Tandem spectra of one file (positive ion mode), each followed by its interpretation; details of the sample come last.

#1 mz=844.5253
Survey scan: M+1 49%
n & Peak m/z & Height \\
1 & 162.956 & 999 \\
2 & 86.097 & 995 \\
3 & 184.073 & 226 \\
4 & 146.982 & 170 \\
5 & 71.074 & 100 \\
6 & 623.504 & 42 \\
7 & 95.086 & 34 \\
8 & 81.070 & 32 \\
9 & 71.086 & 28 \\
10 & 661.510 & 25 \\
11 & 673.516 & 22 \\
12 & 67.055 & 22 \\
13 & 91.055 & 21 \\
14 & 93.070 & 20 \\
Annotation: Likely the lipid PC 38:6 (C46H80NO8P, [M+K]+). This ion alone may not settle the call. Confidence 0.88. RT 7.4 min. CE 30.
Annotated peaks: 162.956 = C2H5KO4P+; 86.097 = C5H12N+

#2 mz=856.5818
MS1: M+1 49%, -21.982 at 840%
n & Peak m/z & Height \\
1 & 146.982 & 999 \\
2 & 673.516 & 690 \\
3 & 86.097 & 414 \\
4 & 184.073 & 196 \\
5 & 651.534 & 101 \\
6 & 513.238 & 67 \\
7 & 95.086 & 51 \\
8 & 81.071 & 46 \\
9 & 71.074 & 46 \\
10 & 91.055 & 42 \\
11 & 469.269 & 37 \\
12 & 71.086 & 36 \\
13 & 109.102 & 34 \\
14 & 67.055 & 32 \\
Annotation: Ion C48H84NNaO8P+, likely [M+Na]+ of C48H84NO8P; structure open. Class: Glycerophospholipids. Confidence 0.89. RT 7.4 min. CE 30.
Annotated peaks: 513.238 = C27H39NaO6P+; 146.982 = C2H5NaO4P+; 95.086 = C7H11+; 91.055 = C7H7+; 86.097 = C5H12N+; 81.071 = C6H9+

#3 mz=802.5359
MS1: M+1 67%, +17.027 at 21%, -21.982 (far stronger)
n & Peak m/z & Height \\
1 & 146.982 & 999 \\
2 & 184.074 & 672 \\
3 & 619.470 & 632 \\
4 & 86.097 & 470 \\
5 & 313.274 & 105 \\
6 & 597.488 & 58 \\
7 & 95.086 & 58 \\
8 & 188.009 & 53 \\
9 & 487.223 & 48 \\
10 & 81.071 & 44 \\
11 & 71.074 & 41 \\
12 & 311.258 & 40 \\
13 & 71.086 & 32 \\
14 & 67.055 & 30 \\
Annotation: The ion is C44H78NNaO8P+. Class: Glycerophospholipids. Confidence 0.92. RT 7.4 min. CE 30.
Annotated peaks: 487.223 = C25H37NaO6P+; 313.274 = C19H37O3+; 311.258 = C19H35O3+; 188.009 = C4H8NNaO4P+; 146.982 = C2H5NaO4P+; 95.086 = C7H11+; 86.097 = C5H12N+; 81.071 = C6H9+

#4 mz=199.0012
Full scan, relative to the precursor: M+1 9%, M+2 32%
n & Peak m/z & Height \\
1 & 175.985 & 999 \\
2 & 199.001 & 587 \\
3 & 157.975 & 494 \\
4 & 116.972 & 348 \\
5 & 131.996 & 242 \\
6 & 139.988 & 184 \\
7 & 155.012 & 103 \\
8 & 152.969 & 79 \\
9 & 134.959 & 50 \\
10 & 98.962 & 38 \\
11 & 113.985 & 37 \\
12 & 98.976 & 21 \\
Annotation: Likely inorganic or metal-containing ion. Confidence 0.80. RT 7.4 min. CE 30.

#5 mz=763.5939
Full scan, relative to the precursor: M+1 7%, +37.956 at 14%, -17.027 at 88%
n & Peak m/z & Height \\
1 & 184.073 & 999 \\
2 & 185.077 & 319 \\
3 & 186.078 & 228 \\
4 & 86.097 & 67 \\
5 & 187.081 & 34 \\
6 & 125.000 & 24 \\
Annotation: Best ion formula, uncertain: C41H84N2O8P+. Confidence 0.68. RT 7.4 min. CE 30.
Annotated peaks: 184.073 = C5H15NO4P+; 86.097 = C5H12N+

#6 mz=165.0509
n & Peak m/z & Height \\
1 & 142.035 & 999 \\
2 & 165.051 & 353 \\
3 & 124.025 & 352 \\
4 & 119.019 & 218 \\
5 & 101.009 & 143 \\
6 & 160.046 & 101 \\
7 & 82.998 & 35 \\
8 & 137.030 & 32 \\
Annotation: Likely magnesium adduct ion: MgC6H9N2O2+. Confidence 0.94. RT 7.5 min. CE 30.

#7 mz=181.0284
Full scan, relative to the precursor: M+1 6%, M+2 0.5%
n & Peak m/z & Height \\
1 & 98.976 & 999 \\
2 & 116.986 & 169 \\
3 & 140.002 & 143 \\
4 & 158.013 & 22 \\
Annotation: Likely calcium adduct ion: CaC6H9N2O2+. Confidence 0.89. RT 7.5 min. CE 30.

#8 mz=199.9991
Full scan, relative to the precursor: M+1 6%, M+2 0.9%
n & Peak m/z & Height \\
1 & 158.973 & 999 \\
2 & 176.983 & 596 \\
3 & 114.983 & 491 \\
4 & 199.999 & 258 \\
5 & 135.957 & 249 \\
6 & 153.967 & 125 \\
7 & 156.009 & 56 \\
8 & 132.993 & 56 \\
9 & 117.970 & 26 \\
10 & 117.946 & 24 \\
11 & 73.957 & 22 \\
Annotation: Likely inorganic or metal-containing ion. Confidence 0.80. RT 7.5 min. CE 30.

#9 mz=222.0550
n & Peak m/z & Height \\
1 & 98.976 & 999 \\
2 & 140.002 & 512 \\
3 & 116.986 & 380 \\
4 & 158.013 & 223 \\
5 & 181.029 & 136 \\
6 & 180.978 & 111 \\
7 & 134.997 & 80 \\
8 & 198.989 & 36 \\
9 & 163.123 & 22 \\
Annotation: Likely calcium adduct ion: CaC8H12N3O2+. Confidence 0.70. The spectrum may be mixed. RT 7.5 min. CE 30.

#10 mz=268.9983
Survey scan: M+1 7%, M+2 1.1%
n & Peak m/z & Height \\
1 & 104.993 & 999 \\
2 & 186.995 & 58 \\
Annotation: Likely salt cluster ion: C6H9O6Na4+. A better scan would help confirm this. Confidence 0.95. RT 7.5 min. CE 30.

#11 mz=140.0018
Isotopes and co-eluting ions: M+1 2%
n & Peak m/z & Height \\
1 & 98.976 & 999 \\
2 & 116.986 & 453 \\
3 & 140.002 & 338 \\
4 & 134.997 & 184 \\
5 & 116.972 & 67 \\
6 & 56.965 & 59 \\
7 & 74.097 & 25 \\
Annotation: Likely inorganic or metal-containing ion. Confidence 0.80. RT 7.5 min. CE 30.

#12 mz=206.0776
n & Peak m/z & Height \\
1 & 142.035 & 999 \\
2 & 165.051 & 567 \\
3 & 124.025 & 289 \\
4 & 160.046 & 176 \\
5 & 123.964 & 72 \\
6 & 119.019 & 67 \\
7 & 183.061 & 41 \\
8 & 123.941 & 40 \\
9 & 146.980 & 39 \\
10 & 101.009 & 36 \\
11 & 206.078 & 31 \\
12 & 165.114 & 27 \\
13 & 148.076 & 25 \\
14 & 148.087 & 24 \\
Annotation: Likely magnesium adduct ion: MgC8H12N3O2+. Confidence 0.76. RT 7.5 min. CE 30.

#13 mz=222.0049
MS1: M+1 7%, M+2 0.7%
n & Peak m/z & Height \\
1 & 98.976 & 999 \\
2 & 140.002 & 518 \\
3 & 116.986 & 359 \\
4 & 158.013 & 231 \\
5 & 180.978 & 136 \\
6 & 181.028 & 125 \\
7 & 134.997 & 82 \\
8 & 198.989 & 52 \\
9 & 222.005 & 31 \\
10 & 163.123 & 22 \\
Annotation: Likely calcium adduct ion: CaC5H10O7+. Confidence 0.91. RT 7.5 min. CE 30.

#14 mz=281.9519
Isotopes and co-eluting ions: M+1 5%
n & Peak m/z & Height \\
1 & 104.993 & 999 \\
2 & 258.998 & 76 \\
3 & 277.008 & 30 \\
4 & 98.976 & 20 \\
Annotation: Likely salt cluster ion: C4H8NO6PNa2K+. Confidence 0.97. RT 7.6 min. CE 30.

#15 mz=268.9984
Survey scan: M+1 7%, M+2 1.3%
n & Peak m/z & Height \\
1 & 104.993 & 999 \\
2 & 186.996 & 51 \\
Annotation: Likely salt cluster ion: C6H9O6Na4+. A better scan would help confirm this. Confidence 0.95. RT 7.6 min. CE 30.

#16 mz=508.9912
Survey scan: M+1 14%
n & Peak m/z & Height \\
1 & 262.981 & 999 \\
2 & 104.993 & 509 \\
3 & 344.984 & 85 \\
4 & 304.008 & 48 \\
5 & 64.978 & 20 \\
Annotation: Likely inorganic or metal-containing ion. Confidence 0.80. RT 7.6 min. CE 30.

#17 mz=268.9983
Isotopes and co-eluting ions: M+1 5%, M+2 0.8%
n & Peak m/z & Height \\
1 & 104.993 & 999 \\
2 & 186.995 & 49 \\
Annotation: Likely salt cluster ion: C6H9O6Na4+. Confidence 0.97. RT 7.6 min. CE 30.

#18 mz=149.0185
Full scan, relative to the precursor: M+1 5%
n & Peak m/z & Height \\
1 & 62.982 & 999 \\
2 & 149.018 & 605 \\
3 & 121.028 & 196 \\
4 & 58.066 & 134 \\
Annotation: Likely inorganic or metal-containing ion. A better scan would help confirm this. Confidence 0.78. RT 7.6 min. CE 30.

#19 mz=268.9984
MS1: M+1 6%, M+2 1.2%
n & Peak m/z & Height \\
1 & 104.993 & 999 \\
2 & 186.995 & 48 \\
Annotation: Likely salt cluster ion: C6H9O6Na4+. A better scan would help confirm this. Confidence 0.95. RT 7.7 min. CE 30.

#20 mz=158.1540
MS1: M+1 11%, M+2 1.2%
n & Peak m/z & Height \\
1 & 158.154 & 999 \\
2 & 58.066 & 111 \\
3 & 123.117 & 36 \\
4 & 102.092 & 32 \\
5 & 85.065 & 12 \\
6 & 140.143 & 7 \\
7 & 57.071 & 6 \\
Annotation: [M+H]+ of C9H19NO, probably 2,2,6,6-Tetramethyl-4-piperidinol, CC1(C)CC(O)CC(C)(C)N1. Confidence 0.77. RT 7.7 min. CE 30.
Annotated peaks: 158.154 = C9H20NO+ precursor; 140.143 = C9H18N+ (loss of H2O); 123.117 = C9H15+ (loss of H2O + NH3); 102.092 = C5H12NO+ (loss of C4H8); 85.065 = C5H9O+ (loss of C4H11N); 58.066 = C3H8N+ (loss of C6H12O); 57.071 = C4H9+ (loss of C5H11NO)
Possible structures for C9H19NO [M+H]+ (probability): 2,2,6,6-Tetramethyl-4-piperidinol, CC1(C)CC(O)CC(C)(C)N1 77%; other 23%

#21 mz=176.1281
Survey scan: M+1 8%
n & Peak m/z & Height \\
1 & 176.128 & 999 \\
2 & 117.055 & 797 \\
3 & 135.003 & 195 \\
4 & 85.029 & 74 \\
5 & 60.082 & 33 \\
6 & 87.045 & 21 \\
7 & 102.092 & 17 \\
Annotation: Ion C8H18NO3+, likely [M]+ of C8H18NO3; structure open. Confidence 0.82. RT 7.8 min. CE 30.
Annotated peaks: 176.128 = C8H18NO3+ precursor; 117.055 = C5H9O3+ (loss of C3H9N); 85.029 = C4H5O2+ (loss of C4H13NO); 60.082 = C3H10N+ (loss of C5H8O3)
Possible structures for C8H18NO3 [M]+ (probability): [(2R)-2-hydroxy-4-methoxy-4-oxobutyl]-trimethylazanium, COC(=O)CC(O)C[N+](C)(C)C 49%; other 51%

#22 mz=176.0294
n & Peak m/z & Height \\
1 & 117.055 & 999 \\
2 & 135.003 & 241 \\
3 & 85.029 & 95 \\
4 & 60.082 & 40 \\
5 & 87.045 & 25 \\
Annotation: Unknown. The spectrum may be mixed. RT 7.8 min. CE 30.

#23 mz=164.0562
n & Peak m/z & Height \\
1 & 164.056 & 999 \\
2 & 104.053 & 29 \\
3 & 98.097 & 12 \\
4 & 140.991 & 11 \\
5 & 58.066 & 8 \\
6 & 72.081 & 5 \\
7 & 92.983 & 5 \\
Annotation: Fragments with one fitting formula: 58.066 C3H8N+. RT 7.8 min. CE 30.

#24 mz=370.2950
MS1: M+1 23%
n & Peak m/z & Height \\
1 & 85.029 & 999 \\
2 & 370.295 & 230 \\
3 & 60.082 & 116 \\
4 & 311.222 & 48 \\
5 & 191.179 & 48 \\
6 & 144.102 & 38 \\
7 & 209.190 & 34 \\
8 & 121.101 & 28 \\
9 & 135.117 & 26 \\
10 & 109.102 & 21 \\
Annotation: Ion C21H40NO4+, likely [M]+ of C21H40NO4; structure open. Confidence 0.89. RT 7.8 min. CE 30.
Annotated peaks: 370.295 = C21H40NO4+ precursor; 311.222 = C18H31O4+ (loss of C3H9N); 191.179 = C14H23+ (loss of C7H17NO4); 85.029 = C4H5O2+; 60.082 = C3H10N+

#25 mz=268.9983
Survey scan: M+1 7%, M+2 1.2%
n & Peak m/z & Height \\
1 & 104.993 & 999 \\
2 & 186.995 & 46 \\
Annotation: Likely salt cluster ion: C6H9O6Na4+. A better scan would help confirm this. Confidence 0.95. RT 7.9 min. CE 30.

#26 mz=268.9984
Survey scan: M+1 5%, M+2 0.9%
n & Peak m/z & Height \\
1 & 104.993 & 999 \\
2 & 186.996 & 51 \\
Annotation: Likely salt cluster ion: C6H9O6Na4+. A better scan would help confirm this. Confidence 0.95. RT 7.9 min. CE 30.

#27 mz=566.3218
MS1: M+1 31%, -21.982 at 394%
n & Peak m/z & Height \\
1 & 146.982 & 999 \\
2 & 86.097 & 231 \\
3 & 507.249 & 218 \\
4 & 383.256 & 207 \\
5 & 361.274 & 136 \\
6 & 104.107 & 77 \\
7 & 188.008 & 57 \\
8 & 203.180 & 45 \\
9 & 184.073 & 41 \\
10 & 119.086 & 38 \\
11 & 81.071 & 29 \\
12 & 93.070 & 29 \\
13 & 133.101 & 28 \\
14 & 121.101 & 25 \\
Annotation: Ion C28H50NNaO7P+, likely [M+Na]+ of C28H50NO7P; structure open. Class: Glycerophospholipids. Confidence 0.97. RT 8.0 min. CE 30.
Annotated peaks: 507.249 = C25H41NaO7P+ (loss of C3H9N); 361.274 = C23H37O3+; 203.180 = C15H23+; 188.008 = C4H8NNaO4P+; 146.982 = C2H5NaO4P+; 104.107 = C5H14NO+; 86.097 = C5H12N+

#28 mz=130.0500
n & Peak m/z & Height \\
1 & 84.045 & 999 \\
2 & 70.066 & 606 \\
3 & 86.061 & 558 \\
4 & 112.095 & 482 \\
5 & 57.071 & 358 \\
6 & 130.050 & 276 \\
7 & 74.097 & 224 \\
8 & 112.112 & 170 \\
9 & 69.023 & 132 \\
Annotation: Ion C5H8NO3+, likely [M+H]+ of C5H7NO3; structure open. Confidence 0.70. The spectrum may be mixed. RT 8.1 min. CE 30.
Annotated peaks: 130.050 = C5H8NO3+ precursor; 86.061 = C4H8NO+ (loss of CO2); 84.045 = C4H6NO+ (loss of CH2O2)
Possible structures for C5H7NO3 [M+H]+ (probability): Pyroglutamic acid, O=C1CCC(C(=O)O)N1 21%; 1-Pyrroline-4-hydroxy-2-carboxylate, O=C(O)C1=NCC(O)C1 4%; 4-Oxoproline, O=C1CNC(C(=O)O)C1 4%; other 71%

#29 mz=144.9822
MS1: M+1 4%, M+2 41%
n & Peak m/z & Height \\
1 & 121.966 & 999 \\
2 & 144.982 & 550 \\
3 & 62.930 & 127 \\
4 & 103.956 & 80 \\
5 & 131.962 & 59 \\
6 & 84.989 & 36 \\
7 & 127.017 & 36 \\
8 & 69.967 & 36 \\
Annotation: Likely inorganic or metal-containing ion. Confidence 0.80. RT 8.1 min. CE 30.

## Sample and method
Sample origin: Mus musculus
Acquired on: Thermo Q Exactive HF-X Orbitrap
Study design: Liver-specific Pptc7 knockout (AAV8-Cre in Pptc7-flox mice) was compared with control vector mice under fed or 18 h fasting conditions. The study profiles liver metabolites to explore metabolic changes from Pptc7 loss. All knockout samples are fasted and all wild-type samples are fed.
Genotype: wild type
Method: HILIC positive mode
Treatment: fed (control)
Extract: acetonitrile/methanol/water 4/4/2
Material: Liver
Title: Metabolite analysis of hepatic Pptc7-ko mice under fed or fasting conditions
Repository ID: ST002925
